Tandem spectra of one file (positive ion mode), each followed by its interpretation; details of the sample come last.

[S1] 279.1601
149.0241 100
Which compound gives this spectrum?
Ion C16H23O4+, likely [M+H]+ of C16H22O4; structure open. Likely class: Benzene and substituted derivatives. Estimated probability 0.98. Elutes at 10.4 min. CE 25.
Structure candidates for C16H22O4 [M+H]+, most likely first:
- 0.30 Dibutyl phthalate, CCCCOC(=O)c1ccccc1C(=O)OCCCC
- 0.07 Diisobutyl phthalate, CC(C)COC(=O)c1ccccc1C(=O)OCC(C)C
- 0.05 MEHP, CCCCC(CC)COC(=O)c1ccccc1C(=O)O
- 0.58 none of these

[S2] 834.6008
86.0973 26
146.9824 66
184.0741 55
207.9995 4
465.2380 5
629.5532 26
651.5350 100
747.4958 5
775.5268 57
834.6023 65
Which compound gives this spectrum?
Main product ions: 651.5350 C41H72NaO4+, 146.9824 C2H5NaO4P+. Ion C46H86NNaO8P+, likely [M+Na]+ of C46H86NO8P; structure open. Likely class: Glycerophospholipids. Estimated probability 0.79. Elutes at 10.4 min. CE 25.

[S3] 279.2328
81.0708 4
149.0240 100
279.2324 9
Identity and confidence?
Ion formula C18H31O2+; adduct and structure open. Some main peaks are unassigned, so the spectrum may be mixed. The spectrum may be mixed. Elutes at 10.5 min. CE 25.

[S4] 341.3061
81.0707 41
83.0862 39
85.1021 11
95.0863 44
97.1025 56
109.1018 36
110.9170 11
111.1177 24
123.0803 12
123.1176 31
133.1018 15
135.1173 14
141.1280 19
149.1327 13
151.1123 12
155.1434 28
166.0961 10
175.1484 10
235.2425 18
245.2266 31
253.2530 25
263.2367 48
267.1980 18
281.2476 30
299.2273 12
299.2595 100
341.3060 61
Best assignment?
Fragment formulas: 299.2595 C18H35O3+, 97.1025 C7H13+. Ion C21H41O3+, likely [M+H]+ of C21H40O3; structure open. Estimated probability 0.83. Elutes at 10.5 min. CE 25.

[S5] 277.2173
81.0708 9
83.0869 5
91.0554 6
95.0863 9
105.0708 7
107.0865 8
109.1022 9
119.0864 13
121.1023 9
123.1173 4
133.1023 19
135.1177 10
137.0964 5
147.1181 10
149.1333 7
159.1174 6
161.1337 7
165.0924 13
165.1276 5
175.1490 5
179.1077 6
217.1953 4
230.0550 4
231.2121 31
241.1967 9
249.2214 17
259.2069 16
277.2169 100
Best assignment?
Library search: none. No confident formula. Precursor loses H2O to 259.2069, 2 H2O to 241.1967, CH2O2 to 231.2121. Small ions: 147.1181 C11H15+, 135.1177 C10H15+, 133.1023 C10H13+, 119.0864 C9H11+, 95.0863 C7H11+. Elutes at 10.5 min. CE 25.

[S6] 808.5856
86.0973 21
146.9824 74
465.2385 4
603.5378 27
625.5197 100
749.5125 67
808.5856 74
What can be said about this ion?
Main product ions: 749.5125 C41H75NaO8P+, 146.9824 C2H5NaO4P+, 86.0973 C5H12N+. Ion formula probably C44H84NNaO8P+. Likely class: Glycerophospholipids. Estimated probability 0.77. Elutes at 10.5 min. CE 25.

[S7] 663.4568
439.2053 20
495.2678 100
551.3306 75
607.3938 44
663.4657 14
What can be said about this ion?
Assigned ions: 607.3938 C38H56O4P+, 439.2053 C26H32O4P+. Ion formula C42H64O4P+; adduct and structure open. Elutes at 10.5 min. CE 25.

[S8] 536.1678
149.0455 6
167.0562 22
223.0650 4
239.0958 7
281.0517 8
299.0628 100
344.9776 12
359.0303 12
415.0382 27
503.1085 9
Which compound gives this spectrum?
Reads as siloxane background ion. Estimated probability 0.95. Elutes at 10.5 min. CE 25.

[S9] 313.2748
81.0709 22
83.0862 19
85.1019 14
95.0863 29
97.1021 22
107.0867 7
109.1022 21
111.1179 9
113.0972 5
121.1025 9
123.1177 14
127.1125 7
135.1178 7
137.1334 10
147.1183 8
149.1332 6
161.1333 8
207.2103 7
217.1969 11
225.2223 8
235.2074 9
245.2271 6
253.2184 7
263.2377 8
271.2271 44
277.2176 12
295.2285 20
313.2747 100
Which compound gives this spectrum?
Main product ions: 109.1022 C8H13+, 97.1021 C7H13+, 95.0863 C7H11+, 81.0709 C6H9+. Ion formula C19H37O3+; adduct and structure open. Estimated probability 0.99. Elutes at 10.5 min. CE 25.

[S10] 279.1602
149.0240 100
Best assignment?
Ion C16H23O4+, likely [M+H]+ of C16H22O4; structure open. Likely class: Benzene and substituted derivatives. Estimated probability 0.98. Elutes at 10.5 min. CE 25.
Structure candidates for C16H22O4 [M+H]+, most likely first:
- 0.30 Dibutyl phthalate, CCCCOC(=O)c1ccccc1C(=O)OCCCC
- 0.07 Diisobutyl phthalate, CC(C)COC(=O)c1ccccc1C(=O)OCC(C)C
- 0.05 MEHP, CCCCC(CC)COC(=O)c1ccccc1C(=O)O
- 0.58 none of these

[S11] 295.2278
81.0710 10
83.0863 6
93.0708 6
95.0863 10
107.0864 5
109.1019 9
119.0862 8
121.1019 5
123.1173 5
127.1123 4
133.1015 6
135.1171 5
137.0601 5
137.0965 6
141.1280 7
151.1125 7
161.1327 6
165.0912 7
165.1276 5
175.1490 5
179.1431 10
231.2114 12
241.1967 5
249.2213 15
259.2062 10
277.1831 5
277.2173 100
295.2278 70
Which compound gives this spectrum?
Peaks explained: 119.0862 C9H11+, 109.1019 C8H13+, 95.0863 C7H11+, 81.0710 C6H9+. Ion C18H31O3+, likely [M+H]+ of C18H30O3; structure open. Elutes at 10.5 min. CE 25.

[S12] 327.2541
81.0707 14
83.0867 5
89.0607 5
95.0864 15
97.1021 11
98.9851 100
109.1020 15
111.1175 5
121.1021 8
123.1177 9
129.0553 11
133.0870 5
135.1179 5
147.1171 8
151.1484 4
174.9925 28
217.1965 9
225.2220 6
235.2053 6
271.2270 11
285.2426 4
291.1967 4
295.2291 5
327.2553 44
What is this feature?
Ion formula C19H35O4+; adduct and structure open. This scan alone may not settle the call. Elutes at 10.5 min. CE 25.

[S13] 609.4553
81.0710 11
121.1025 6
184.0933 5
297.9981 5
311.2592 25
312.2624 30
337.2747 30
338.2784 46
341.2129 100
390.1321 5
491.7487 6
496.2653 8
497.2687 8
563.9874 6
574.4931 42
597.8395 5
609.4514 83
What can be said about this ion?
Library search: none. No confident formula. Small ions: 121.1025 C9H13+, 81.0710 C6H9+. Elutes at 10.6 min. CE 25.

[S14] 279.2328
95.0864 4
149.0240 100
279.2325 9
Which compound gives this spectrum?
Ion formula C18H31O2+; adduct and structure open. Some main peaks are unassigned, so the spectrum may be mixed. The spectrum may be mixed. Elutes at 10.6 min. CE 25.

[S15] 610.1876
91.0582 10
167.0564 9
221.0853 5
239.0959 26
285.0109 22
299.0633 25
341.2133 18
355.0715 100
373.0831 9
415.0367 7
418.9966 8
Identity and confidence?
Reads as siloxane background ion. Estimated probability 0.95. Elutes at 10.6 min. CE 25.

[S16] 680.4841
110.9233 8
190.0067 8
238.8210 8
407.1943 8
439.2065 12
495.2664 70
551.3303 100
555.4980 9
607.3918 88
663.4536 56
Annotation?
Ion formula C42H67NO4P+; adduct and structure open. This ion alone may not settle the call. Elutes at 10.6 min. CE 25.

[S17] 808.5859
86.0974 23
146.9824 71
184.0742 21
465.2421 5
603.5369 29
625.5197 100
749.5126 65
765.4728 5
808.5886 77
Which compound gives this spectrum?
Main product ions: 749.5126 C41H75NaO8P+, 603.5369 C37H72NaO4+, 146.9824 C2H5NaO4P+. Ion C44H84NNaO8P+, likely [M+Na]+ of C44H84NO8P; structure open. Likely class: Glycerophospholipids. Estimated probability 0.71. Elutes at 10.6 min. CE 25.

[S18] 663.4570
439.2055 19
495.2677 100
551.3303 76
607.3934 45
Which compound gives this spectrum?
Ion formula C42H64O4P+; adduct and structure open. Elutes at 10.6 min. CE 25.

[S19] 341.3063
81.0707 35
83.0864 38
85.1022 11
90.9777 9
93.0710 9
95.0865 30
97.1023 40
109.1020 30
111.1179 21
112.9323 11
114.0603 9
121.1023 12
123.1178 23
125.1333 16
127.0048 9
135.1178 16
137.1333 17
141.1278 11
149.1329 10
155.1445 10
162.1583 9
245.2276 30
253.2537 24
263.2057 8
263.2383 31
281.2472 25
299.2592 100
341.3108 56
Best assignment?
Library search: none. No confident formula. Small ions: 109.1020 C8H13+, 97.1023 C7H13+, 95.0865 C7H11+, 83.0864 C6H11+, 81.0707 C6H9+. Elutes at 10.6 min. CE 25.

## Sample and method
Species: Mus musculus
Instrument: Thermo Q Exactive Plus Orbitrap
Run details: material: liver; method: positive mode, reversed phase C18; genotype: wild type; treatment: normal diet; time: 16 weeks; chromatography: Reversed phase; ACQUITY UPLC CSH C18 (100 x 2.1mm,1.7um)
Data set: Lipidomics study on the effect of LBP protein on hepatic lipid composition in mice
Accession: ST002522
